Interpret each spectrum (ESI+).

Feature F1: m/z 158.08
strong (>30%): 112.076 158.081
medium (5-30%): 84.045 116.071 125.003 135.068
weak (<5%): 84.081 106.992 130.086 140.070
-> Small ions: 130.086 C6H12NO2+, 116.071 C5H10NO2+, 112.076 C6H10NO+, 84.045 C4H6NO+. Eluted at 0.9 min.

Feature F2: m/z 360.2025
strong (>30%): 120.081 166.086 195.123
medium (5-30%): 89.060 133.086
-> Small ions: 120.081 C8H10N+, 89.060 C4H9O2+. Possible markers: 120.081 (phenylalanine immonium). Eluted at 0.9 min.

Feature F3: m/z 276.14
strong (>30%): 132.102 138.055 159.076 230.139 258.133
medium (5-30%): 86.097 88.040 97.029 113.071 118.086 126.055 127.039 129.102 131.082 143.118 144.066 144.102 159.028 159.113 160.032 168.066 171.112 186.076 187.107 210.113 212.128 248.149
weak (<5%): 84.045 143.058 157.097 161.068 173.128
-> Small ions: 132.102 C6H14NO2+, 118.086 C5H12NO2+, 97.029 C5H5O2+, 88.040 C3H6NO2+, 86.097 C5H12N+. Possible markers: 86.097 (leucine or isoleucine immonium). Eluted at 0.8 min.

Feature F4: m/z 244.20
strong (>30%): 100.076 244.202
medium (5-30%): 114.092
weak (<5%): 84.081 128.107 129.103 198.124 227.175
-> No annotation. Eluted at 0.8 min.

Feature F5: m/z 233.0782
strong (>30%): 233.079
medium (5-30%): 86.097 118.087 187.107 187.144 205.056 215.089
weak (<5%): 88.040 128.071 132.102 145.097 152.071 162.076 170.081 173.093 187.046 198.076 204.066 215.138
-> Small ions: 145.097 C6H13N2O2+, 128.071 C6H10NO2+, 118.087 C5H12NO2+, 88.040 C3H6NO2+. Eluted at 0.8 min.

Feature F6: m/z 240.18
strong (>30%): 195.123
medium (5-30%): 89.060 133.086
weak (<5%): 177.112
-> Not annotated. Eluted at 0.9 min.

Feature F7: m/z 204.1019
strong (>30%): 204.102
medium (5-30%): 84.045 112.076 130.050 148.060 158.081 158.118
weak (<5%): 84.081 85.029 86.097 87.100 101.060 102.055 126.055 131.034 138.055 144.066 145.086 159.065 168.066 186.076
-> Small ions: 138.055 C7H8NO2+, 126.055 C6H8NO2+, 112.076 C6H10NO+, 102.055 C4H8NO2+, 101.060 C5H9O2+, 86.097 C5H12N+, 84.081 C5H10N+, 84.045 C4H6NO+. Possible markers: 84.045 (glutamate or glutamine fragment). Eluted at 0.8 min.

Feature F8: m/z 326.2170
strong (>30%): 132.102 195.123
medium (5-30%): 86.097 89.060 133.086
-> Small ions: 132.102 C6H14NO2+, 89.060 C4H9O2+, 86.097 C5H12N+. Eluted at 0.9 min.

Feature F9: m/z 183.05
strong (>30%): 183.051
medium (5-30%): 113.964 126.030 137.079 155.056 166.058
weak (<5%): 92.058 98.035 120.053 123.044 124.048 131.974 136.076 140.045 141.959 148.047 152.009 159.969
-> No annotation. Eluted at 0.8 min.

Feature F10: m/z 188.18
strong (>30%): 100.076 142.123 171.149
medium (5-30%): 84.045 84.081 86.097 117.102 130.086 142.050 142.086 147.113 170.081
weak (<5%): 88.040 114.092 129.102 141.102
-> Not annotated. Eluted at 0.8 min.

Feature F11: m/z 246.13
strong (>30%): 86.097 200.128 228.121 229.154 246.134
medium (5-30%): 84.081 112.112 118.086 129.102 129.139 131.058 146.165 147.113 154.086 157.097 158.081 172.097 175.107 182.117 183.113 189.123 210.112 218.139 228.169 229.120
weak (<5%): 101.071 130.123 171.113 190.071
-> Small ions: 118.086 C5H12NO2+, 86.097 C5H12N+, 84.081 C5H10N+. Possible markers: 86.097 (leucine or isoleucine immonium). Eluted at 0.8 min.

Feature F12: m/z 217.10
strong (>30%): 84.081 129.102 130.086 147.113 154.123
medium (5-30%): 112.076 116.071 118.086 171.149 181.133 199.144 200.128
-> Small ions: 130.086 C6H12NO2+, 129.102 C6H13N2O+, 118.086 C5H12NO2+, 116.071 C5H10NO2+, 112.076 C6H10NO+, 84.081 C5H10N+. Possible markers: 84.081 (lysine or pipecolate immonium). Eluted at 0.8 min.

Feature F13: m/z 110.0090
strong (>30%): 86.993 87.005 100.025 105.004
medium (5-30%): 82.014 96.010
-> Probably not a sample metabolite as such: magnesium adduct ion, MgC3H4NO2+. Eluted at 0.9 min.

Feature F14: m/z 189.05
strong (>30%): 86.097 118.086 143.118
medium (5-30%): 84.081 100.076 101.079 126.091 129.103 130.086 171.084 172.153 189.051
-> Unassigned. Eluted at 0.8 min.

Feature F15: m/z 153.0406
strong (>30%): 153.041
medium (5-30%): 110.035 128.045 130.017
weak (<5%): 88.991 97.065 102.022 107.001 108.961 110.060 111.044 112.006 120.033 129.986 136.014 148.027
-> Small ions: 110.035 C4H4N3O+. Eluted at 0.9 min.

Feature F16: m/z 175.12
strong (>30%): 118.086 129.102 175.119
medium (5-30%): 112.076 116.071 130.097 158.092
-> Small ions: 158.092 C6H12N3O2+, 130.097 C5H12N3O+, 129.102 C6H13N2O+, 118.086 C5H12NO2+, 116.071 C5H10NO2+. Eluted at 0.8 min.

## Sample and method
Sample origin: Homo sapiens
MS platform: Q Exactive
Material: feces
Method: Q Exactive
Project: AMG SeedGrant
Repository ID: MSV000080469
